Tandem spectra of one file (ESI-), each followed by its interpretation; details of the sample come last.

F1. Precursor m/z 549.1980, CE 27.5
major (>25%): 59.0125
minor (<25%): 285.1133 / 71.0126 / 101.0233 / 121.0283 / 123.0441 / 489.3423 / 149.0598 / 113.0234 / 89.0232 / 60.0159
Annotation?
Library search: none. Ranked ion formulas (unconfirmed): C28H29N4O8- (score 0.09, explains 82%).

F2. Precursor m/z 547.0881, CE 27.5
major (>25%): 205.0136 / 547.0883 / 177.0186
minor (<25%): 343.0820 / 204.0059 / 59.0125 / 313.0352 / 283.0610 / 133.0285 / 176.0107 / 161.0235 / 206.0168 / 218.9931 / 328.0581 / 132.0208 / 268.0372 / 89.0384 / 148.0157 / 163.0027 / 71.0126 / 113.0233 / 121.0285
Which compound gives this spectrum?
Ion C28H19O12-, likely [M-H]- of C28H20O12; structure open.
Annotated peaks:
547.0883 = precursor
313.0352 = C16H9O7-
283.0610 = C16H11O5-
177.0186 = C9H5O4-
161.0235 = C9H5O3-
133.0285 = C8H5O2-

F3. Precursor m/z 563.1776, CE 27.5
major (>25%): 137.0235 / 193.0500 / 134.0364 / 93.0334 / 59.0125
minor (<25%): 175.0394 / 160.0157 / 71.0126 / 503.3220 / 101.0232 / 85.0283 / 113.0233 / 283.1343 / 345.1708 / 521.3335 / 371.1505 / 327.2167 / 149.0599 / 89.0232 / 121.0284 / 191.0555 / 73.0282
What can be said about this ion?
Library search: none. Ranked ion formulas (unconfirmed): C28H27N4O9- (score 0.34, explains 90%).

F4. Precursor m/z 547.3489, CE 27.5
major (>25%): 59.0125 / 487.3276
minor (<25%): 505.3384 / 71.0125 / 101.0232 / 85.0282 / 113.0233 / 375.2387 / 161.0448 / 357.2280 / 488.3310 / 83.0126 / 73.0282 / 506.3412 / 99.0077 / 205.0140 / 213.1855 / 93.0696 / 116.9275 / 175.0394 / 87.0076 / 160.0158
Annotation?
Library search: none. Ranked ion formulas (unconfirmed): C29H47N4O6- (score 0.13, explains 88%). Mass differences fit C2H2O to 505.3384, C2H4O2 to 487.3276.

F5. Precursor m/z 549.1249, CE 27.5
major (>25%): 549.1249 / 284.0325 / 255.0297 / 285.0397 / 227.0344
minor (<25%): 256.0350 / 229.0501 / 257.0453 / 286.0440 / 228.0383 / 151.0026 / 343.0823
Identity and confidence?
Tentatively O=c1c(OC2OC(CO)C(O)C2OC2OCC(O)C(O)C2O)c(-c2ccc(O)cc2)oc2cc(O)cc(O)c12 or a related isomer (C25H26O14, [M-H]-).
Annotated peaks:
549.1249 = precursor
285.0397 = C15H9O6-
284.0325 = C15H8O6-•
257.0453 = C14H9O5-
229.0501 = C13H9O4-
227.0344 = C13H7O4-
Candidates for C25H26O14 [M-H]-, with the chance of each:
O=c1c(OC2OC(CO)C(O)C2OC2OCC(O)C(O)C2O)c(-c2ccc(O)cc2)oc2cc(O)cc(O)c12: 0.35
none of these: 0.65

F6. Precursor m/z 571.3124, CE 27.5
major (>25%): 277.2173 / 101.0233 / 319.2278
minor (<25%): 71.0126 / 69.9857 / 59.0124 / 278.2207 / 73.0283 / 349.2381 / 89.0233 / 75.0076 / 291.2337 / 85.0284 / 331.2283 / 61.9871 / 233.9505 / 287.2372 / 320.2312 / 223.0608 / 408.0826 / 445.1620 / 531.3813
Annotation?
Tentative composition C29H47O11-.
Annotated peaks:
349.2381 = C21H33O4-
319.2278 = C20H31O3-
291.2337 = C19H31O2-
277.2173 = C18H29O2-

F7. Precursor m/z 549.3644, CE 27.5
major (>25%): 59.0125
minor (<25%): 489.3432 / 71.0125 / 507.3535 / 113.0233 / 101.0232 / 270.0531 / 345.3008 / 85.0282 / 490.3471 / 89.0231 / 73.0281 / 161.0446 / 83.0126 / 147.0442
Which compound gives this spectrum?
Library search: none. Ranked ion formulas (unconfirmed): C29H49N4O6- (score 0.09, explains 94%). Mass differences fit C2H2O to 507.3535, C2H4O2 to 489.3432.

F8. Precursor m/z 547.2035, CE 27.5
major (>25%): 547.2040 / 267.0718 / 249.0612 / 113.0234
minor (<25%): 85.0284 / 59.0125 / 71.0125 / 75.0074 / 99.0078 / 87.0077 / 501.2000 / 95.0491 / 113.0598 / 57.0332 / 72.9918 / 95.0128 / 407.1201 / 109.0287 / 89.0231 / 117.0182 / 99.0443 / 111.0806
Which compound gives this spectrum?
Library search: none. Ranked ion formulas (unconfirmed): C25H31N4O10- (score 0.19, explains 93%).

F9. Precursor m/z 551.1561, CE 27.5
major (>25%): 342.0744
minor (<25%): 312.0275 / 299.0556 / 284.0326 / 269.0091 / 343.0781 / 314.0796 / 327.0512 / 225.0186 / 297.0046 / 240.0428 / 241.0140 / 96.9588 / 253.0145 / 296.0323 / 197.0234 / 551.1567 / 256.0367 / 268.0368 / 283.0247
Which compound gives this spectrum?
Tentative composition C29H27O11-.
Annotated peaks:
551.1567 = precursor
342.0744 = C18H14O7-•
327.0512 = C17H11O7-
299.0556 = C16H11O6-
284.0326 = C15H8O6-•

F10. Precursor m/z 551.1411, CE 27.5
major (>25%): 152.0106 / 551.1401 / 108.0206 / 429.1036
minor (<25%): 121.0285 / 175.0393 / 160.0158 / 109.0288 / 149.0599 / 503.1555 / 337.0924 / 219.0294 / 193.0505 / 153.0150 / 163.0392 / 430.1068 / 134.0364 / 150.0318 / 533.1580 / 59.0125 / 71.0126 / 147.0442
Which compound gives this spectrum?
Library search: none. Ranked ion formulas (unconfirmed): C26H23N4O10- (score 0.15, explains 93%). Small ions: 108.0206 C4H2N3O-.

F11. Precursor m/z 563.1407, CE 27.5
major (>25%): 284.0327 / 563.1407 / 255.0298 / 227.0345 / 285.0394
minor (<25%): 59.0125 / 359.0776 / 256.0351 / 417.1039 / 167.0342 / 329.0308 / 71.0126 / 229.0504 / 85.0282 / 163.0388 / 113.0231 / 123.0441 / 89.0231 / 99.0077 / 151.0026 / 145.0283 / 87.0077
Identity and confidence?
Tentatively CC1OC(OC2C(Oc3c(-c4ccc(O)cc4)oc4cc(O)cc(O)c4c3=O)OCC(O)C2O)C(O)C(O)C1O or a related isomer (C26H28O14, [M-H]-).
Annotated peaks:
563.1407 = precursor
417.1039 = C17H21O12-
359.0776 = C18H15O8-
329.0308 = C16H9O8-
285.0394 = C15H9O6-
284.0327 = C15H8O6-•
229.0504 = C13H9O4-
227.0345 = C13H7O4-
167.0342 = C8H7O4-
Candidates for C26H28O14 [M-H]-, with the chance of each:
Artabotryside B, CC1OC(OC2C(Oc3c(-c4ccc(O)cc4)oc4cc(O)cc(O)c4c3=O)OC(CO)C2O)C(O)C(O)C1O: 0.30
CC1OC(OC2C(Oc3c(-c4ccc(O)cc4)oc4cc(O)cc(O)c4c3=O)OCC(O)C2O)C(O)C(O)C1O: 0.08
none of these: 0.62

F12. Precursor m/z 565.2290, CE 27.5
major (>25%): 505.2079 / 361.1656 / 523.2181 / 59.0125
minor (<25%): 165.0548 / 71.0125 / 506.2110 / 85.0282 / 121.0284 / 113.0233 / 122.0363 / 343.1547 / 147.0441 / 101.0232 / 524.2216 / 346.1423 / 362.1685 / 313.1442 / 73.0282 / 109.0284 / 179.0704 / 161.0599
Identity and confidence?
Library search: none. Formula: undetermined. Mass differences fit C2H2O to 523.2181, C2H4O2 to 505.2079. Small ions: 122.0363 C5H4N3O-.

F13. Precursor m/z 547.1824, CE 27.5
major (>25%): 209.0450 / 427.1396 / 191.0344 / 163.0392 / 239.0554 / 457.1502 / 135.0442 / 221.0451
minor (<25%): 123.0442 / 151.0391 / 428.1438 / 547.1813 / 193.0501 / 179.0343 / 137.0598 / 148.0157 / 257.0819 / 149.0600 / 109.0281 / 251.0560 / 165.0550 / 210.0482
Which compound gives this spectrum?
Tentative composition C27H31O12-.
Annotated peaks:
547.1813 = precursor
457.1502 = C24H25O9- loss of C3H6O3
427.1396 = C23H23O8-
257.0819 = C15H13O4-
251.0560 = C12H11O6-
239.0554 = C11H11O6-
221.0451 = C11H9O5-
209.0450 = C10H9O5-
193.0501 = C10H9O4-
191.0344 = C10H7O4-
179.0343 = C9H7O4-
165.0550 = C9H9O3-
163.0392 = C9H7O3-
151.0391 = C8H7O3-
149.0600 = C9H9O2-
137.0598 = C8H9O2-
135.0442 = C8H7O2-
123.0442 = C7H7O2-

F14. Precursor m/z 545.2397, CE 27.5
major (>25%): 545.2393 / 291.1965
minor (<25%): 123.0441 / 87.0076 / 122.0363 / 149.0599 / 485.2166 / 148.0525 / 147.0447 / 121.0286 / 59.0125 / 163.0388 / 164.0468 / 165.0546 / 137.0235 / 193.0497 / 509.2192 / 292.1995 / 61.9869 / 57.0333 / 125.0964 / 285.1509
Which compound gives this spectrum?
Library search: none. Ranked ion formulas (unconfirmed): C30H33N4O6- (score 0.18, explains 91%). Mass differences fit 2 H2O to 509.2192. Small ions: 122.0363 C5H4N3O-.

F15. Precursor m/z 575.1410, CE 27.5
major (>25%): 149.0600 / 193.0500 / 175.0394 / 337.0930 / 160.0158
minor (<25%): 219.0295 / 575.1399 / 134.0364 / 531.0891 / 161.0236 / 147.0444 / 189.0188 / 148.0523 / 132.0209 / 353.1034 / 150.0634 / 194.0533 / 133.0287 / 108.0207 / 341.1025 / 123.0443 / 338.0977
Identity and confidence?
Tentative composition C27H27O14-.
Annotated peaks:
575.1399 = precursor
353.1034 = C20H17O6-
337.0930 = C16H17O8-
219.0295 = C11H7O5-
193.0500 = C10H9O4-
175.0394 = C10H7O3-
161.0236 = C9H5O3-
149.0600 = C9H9O2-
147.0444 = C9H7O2-
134.0364 = C8H6O2-•

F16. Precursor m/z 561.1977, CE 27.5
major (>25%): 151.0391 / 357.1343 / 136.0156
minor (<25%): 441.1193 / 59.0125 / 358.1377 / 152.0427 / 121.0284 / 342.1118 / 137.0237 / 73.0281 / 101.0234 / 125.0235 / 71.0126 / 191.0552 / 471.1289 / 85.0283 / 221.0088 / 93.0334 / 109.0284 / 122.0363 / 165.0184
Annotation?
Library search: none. Formula: undetermined.

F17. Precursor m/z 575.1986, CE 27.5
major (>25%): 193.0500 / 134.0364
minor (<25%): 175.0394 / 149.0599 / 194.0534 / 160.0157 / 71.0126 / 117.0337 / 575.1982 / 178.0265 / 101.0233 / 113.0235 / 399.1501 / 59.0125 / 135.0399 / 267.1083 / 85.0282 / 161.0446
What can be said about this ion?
Tentative composition C25H35O15-.
Annotated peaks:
575.1982 = precursor
193.0500 = C10H9O4-
175.0394 = C10H7O3-
149.0599 = C9H9O2-
134.0364 = C8H6O2-•
117.0337 = C8H5O-

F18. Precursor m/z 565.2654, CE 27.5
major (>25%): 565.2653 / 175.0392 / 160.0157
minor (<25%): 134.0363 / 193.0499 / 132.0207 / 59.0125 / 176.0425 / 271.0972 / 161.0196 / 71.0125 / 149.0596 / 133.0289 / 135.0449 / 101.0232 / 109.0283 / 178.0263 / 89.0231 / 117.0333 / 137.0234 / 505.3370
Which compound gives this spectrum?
Tentative composition C29H41O11-. The call may need more than this one scan.
Annotated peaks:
565.2653 = precursor
271.0972 = C16H15O4-
193.0499 = C10H9O4-
175.0392 = C10H7O3-
134.0363 = C8H6O2-•

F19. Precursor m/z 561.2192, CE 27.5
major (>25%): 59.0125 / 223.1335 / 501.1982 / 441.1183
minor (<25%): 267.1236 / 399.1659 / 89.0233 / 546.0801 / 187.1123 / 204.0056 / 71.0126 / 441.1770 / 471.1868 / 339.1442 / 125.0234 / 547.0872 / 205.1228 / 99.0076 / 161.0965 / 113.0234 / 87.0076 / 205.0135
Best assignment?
Tentative composition C25H37O14-.
Annotated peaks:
501.1982 = C23H33O12- loss of C2H4O2
471.1868 = C22H31O11- loss of C3H6O3
441.1770 = C21H29O10-
399.1659 = C19H27O9-
339.1442 = C17H23O7-
267.1236 = C14H19O5-
223.1335 = C13H19O3-
205.1228 = C13H17O2-
187.1123 = C13H15O-
161.0965 = C11H13O-
125.0234 = C6H5O3-
113.0234 = C5H5O3-

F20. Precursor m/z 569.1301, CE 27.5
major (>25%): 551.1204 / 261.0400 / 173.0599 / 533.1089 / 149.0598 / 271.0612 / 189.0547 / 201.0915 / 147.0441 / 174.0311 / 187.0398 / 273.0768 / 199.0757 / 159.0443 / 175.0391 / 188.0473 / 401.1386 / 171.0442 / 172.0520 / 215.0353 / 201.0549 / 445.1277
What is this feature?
Tentative composition C28H25O13-.
Annotated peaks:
551.1204 = C28H23O12- loss of H2O
533.1089 = C28H21O11- loss of 2 H2O
445.1277 = C26H21O7-
401.1386 = C25H21O5-
273.0768 = C15H13O5-
271.0612 = C15H11O5-
261.0400 = C13H9O6-
215.0353 = C12H7O4-
201.0915 = C13H13O2-
201.0549 = C12H9O3-
199.0757 = C13H11O2-
189.0547 = C11H9O3-
188.0473 = C11H8O3-•
187.0398 = C11H7O3-
175.0391 = C10H7O3-
173.0599 = C11H9O2-
172.0520 = C11H8O2-•
171.0442 = C11H7O2-
159.0443 = C10H7O2-
149.0598 = C9H9O2-
147.0441 = C9H7O2-

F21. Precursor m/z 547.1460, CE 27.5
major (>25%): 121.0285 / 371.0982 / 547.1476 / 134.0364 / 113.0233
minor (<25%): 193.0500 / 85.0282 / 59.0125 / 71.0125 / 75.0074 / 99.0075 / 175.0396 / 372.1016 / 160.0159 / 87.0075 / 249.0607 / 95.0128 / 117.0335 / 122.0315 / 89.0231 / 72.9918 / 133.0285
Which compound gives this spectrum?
Ion C26H27O13-, likely [M-H]- of C26H28O13; structure open.

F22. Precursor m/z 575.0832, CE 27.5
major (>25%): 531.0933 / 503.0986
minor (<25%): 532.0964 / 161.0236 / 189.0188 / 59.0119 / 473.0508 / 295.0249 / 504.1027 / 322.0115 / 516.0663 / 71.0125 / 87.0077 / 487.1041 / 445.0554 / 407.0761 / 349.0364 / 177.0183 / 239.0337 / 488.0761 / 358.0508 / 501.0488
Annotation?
Tentative composition C29H19O13-.
Annotated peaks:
531.0933 = C28H19O11- loss of CO2
503.0986 = C27H19O10- loss of C2O3
487.1041 = C27H19O9- loss of C2O4
473.0508 = C25H13O10-
445.0554 = C24H13O9-
407.0761 = C22H15O8-
161.0236 = C9H5O3-
